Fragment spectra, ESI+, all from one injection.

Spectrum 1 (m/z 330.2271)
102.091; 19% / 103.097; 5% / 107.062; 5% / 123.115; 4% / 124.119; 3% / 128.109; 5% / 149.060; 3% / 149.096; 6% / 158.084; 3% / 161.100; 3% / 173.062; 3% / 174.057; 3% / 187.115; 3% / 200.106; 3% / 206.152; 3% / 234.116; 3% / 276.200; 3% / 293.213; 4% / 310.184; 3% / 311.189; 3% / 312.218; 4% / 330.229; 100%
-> The ion is C17H32NO5+. This scan alone may not settle the call. RT = 2.6 min

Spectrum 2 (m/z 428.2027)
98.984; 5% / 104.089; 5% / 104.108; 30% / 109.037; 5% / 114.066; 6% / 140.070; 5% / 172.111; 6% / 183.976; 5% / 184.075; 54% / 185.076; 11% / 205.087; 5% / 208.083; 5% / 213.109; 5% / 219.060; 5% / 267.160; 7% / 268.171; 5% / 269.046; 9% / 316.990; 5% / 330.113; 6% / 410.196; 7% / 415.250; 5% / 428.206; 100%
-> A weak lead: LPC 9:1;O2, C17H34NO9P, [M+H]+. This scan alone may not settle the call. Confidence 0.66. RT = 2.6 min.
Peak formulas, by exact mass: 98.984 H4O4P+; 104.108 C5H14NO+; 140.070 C7H10NO2+; 172.111 C12H14N+; 205.087 C12H13O3+; 208.083 C7H14NO6+; 219.060 C5H16O7P+; 267.160 C15H23O4+ loss of C2H12NO5P; 330.113 C14H21NO6P+ loss of C3H14O3; 410.196 C17H33NO8P+ loss of H2O; 428.206 C17H35NO9P+ precursor

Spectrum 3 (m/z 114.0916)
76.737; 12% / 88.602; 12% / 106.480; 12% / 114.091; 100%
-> The ion is C6H12NO+. This scan alone may not settle the call. RT = 2.6 min

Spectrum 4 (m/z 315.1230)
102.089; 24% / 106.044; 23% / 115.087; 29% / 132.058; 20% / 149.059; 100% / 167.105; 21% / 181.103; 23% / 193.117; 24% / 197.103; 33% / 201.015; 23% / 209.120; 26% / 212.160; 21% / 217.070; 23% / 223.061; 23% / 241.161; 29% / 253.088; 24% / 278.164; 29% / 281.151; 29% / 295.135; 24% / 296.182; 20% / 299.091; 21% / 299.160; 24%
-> Tentative composition C18H19O5+. This scan alone may not settle the call. Much of the strong signal is not assigned to this ion. RT = 2.6 min

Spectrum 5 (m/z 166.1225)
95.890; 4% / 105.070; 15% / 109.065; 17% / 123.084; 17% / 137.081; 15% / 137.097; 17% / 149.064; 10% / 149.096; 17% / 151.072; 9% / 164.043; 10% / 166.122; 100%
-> Tentative composition C10H16NO+. Confidence 0.81. RT = 2.6 min.
Peak formulas, by exact mass: 105.070 C8H9+ loss of C2H7NO; 109.065 C7H9O+ loss of C3H7N; 137.097 C9H13O+ loss of CH3N; 149.096 C10H13O+ loss of NH3; 166.122 C10H16NO+ precursor

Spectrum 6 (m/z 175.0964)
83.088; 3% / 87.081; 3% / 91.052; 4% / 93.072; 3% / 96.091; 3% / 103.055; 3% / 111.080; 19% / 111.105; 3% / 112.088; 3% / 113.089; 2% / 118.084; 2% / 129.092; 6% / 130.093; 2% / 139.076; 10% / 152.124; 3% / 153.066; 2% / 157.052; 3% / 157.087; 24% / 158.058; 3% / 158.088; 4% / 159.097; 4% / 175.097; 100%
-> C8H15O4+; most likely C8H14O4 as [M+H]+. No structure assigned. Confidence 0.83. RT = 2.7 min.
Peak formulas, by exact mass: 87.081 C5H11O+ loss of C3H4O3; 103.055 C8H7+ loss of H8O4; 111.080 C7H11O+ loss of CH2O2 + H2O; 129.092 C7H13O2+ loss of CH2O2; 139.076 C8H11O2+ loss of 2 H2O; 157.087 C8H13O3+ loss of H2O; 175.097 C8H15O4+ precursor

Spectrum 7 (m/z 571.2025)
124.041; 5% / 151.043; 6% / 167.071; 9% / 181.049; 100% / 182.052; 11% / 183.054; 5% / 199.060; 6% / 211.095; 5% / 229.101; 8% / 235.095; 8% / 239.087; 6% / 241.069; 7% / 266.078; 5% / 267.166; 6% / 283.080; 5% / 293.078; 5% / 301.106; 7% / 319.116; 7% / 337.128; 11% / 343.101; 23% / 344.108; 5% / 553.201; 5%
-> Tentative composition C26H35O14+. Confidence 0.57. RT = 2.7 min.
Peak formulas, by exact mass: 167.071 C9H11O3+; 181.049 C9H9O4+; 199.060 C9H11O5+; 211.095 C11H15O4+; 229.101 C18H13+; 235.095 C13H15O4+; 239.087 C19H11+; 241.069 C11H13O6+; 283.080 C13H15O7+; 293.078 C18H13O4+; 301.106 C17H17O5+; 319.116 C17H19O6+; 337.128 C17H21O7+; 343.101 C15H19O9+

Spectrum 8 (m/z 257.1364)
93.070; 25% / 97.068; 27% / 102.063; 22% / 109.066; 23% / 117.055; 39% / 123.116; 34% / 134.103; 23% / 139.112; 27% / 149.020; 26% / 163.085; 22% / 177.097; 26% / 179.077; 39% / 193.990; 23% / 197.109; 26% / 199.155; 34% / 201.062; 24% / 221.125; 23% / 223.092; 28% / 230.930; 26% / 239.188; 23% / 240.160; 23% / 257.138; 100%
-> Tentative composition C11H22NaO5+. This ion alone may not settle the call. Much of the strong signal is not assigned to this ion. RT = 2.7 min

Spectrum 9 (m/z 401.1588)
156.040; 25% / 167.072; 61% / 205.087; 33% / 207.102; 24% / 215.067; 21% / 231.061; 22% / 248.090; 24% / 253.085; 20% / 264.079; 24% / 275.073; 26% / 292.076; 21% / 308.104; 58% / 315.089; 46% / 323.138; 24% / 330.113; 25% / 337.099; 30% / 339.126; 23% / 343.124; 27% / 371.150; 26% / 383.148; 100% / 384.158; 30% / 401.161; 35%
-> Tentative composition C22H25O7+. This scan alone may not settle the call. Confidence 0.71. RT = 2.7 min.
Peak formulas, by exact mass: 167.072 C9H11O3+; 205.087 C12H13O3+ loss of C10H12O4; 207.102 C12H15O3+ loss of C10H10O4; 253.085 C16H13O3+ loss of C6H12O4; 315.089 C17H15O6+ loss of C5H10O; 339.126 C20H19O5+ loss of C2H6O2; 371.150 C21H23O6+ loss of CH2O; 383.148 C22H23O6+ loss of H2O; 401.161 C22H25O7+ precursor

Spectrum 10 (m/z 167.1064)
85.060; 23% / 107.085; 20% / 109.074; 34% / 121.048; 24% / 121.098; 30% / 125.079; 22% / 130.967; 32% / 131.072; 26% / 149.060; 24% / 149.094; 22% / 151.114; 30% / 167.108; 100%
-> C10H15O2+; most likely C10H14O2 as [M+H]+. No structure assigned. RT = 2.7 min

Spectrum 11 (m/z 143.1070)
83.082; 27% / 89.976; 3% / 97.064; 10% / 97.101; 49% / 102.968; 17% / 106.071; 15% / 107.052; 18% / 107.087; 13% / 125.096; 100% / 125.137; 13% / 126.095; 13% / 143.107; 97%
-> C8H15O2+; most likely C8H14O2 as [M+H]+. No structure assigned. This scan alone may not settle the call. Confidence 0.92. RT = 2.7 min.
Peak formulas, by exact mass: 97.064 C6H9O+ loss of C2H6O; 97.101 C7H13+ loss of CH2O2; 107.087 C8H11+ loss of 2 H2O; 125.096 C8H13O+ loss of H2O; 143.107 C8H15O2+ precursor
Ranked candidates for C8H14O2 [M+H]+: gamma-Octanolactone, CCCCC1CCC(=O)O1, p=0.09; 3,6-Octanedione, CCC(=O)CCC(=O)CC, p=0.04; 6-methylheptane-2,5-dione, CC(=O)CCC(=O)C(C)C, p=0.03; 3-methylheptane-2,6-dione, CC(=O)CCC(C)C(C)=O, p=0.03; 2,5-Octanedione, CCCC(=O)CCC(C)=O, p=0.03; other, p=0.78

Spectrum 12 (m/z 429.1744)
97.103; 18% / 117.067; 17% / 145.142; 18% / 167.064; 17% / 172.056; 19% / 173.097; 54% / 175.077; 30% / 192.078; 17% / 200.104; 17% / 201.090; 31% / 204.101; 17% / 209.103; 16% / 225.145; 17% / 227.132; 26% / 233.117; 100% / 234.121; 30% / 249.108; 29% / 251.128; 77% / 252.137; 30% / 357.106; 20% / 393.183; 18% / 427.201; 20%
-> Neutral losses: C6H12O6 to 249.108. Low-mass fragments fit 97.103 C7H13+. No formula scored well. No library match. RT = 2.7 min

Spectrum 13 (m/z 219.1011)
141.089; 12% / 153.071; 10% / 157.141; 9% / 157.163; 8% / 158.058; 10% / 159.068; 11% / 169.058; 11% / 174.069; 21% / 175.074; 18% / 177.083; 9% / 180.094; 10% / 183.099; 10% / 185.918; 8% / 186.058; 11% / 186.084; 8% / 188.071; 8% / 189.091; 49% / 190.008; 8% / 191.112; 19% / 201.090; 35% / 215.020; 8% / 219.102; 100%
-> Tentative composition C13H15O3+. RT = 2.8 min

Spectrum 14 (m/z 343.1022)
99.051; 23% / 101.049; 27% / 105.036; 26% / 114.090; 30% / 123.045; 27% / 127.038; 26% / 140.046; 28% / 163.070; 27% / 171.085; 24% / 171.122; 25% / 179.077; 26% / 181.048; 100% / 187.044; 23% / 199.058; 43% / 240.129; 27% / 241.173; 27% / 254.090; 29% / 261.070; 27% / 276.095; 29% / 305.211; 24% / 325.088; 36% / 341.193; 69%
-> Tentative composition C15H19O9+. This scan alone may not settle the call. Much of the strong signal is not assigned to this ion. RT = 2.8 min

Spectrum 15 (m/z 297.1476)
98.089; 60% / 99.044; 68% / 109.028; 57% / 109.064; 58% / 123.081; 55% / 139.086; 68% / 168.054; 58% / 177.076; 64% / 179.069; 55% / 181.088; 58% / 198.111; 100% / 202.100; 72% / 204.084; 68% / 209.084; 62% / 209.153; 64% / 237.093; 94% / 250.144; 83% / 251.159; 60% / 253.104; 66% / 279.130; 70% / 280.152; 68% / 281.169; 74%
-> Tentative composition C19H21O3+. This scan alone may not settle the call. Much of the strong signal is not assigned to this ion. RT = 2.8 min

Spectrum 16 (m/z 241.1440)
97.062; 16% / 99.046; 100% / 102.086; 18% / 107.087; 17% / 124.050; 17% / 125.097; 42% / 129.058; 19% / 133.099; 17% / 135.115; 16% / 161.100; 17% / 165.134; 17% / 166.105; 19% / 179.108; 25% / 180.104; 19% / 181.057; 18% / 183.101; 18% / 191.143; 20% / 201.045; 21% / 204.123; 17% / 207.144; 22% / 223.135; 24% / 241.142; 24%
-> Tentative composition C13H21O4+. Much of the strong signal is not assigned to this ion. RT = 2.8 min

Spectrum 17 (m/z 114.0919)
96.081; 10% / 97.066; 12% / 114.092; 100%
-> C6H12NO+; most likely C6H11NO as [M+H]+. No structure assigned. This scan alone may not settle the call. Confidence 0.73. RT = 2.8 min.
Peak formulas, by exact mass: 96.081 C6H10N+ loss of H2O; 97.066 C6H9O+ loss of NH3; 114.092 C6H12NO+ precursor

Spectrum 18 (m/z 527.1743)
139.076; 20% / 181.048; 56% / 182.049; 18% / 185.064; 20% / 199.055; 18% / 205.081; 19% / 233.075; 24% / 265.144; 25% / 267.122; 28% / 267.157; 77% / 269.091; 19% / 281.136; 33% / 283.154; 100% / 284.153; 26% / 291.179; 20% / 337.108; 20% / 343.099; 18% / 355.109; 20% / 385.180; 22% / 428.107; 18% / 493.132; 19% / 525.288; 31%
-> Tentative composition C24H31O13+. This scan alone may not settle the call. Confidence 0.78. RT = 2.8 min.
Peak formulas, by exact mass: 139.076 C8H11O2+; 181.048 C9H9O4+; 185.064 C5H13O7+; 265.144 C15H21O4+; 267.122 C14H19O5+; 267.157 C15H23O4+; 281.136 C15H21O5+; 283.154 C15H23O5+; 343.099 C15H19O9+ loss of C9H12O4; 493.132 C23H25O12+ loss of CH6O

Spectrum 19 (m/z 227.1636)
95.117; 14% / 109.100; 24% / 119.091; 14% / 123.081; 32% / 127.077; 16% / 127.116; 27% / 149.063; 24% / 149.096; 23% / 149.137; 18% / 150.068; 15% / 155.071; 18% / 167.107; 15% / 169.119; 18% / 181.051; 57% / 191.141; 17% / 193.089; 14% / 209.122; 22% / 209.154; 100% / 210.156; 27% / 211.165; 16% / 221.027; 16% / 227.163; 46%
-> Tentative composition C13H23O3+. RT = 2.8 min

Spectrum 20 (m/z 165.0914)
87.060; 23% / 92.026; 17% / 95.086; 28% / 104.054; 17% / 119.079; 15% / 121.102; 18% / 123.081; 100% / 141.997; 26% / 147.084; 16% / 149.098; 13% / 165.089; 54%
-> C10H13O2+; most likely C10H12O2 as [M+H]+. No structure assigned. Confidence 0.74. RT = 2.8 min.
Peak formulas, by exact mass: 95.086 C7H11+ loss of C3H2O2; 121.102 C9H13+ loss of CO2; 123.081 C8H11O+ loss of C2H2O; 165.089 C10H13O2+ precursor
Ranked candidates for C10H12O2 [M+H]+: 6-acetyl-2,6-dimethylcyclohexa-2,4-dien-1-one, CC(=O)C1(C)C=CC=C(C)C1=O, p=0.10; other, p=0.90

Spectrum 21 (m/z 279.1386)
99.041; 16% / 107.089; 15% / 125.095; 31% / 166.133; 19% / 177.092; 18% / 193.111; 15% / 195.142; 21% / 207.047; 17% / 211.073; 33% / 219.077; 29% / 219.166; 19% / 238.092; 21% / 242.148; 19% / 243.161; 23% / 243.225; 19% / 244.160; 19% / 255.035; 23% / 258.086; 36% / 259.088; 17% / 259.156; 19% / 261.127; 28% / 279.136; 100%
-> Tentative composition C19H19O2+. This ion alone may not settle the call. Much of the strong signal is not assigned to this ion. RT = 2.9 min

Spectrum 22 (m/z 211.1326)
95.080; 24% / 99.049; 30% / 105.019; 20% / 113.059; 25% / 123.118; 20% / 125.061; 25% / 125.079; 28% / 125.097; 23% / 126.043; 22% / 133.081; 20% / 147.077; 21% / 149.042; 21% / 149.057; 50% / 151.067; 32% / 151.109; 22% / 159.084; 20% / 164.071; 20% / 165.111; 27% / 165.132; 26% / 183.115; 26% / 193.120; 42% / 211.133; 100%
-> Tentative composition C12H19O3+. Much of the strong signal is not assigned to this ion. RT = 2.9 min

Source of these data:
Acquired on: maXis
Sample: method: reverse phase C18, positive ESI, Maxis Impact II; run type: blank
Title: Lululemon clothes study
Tags: clothes, beauty
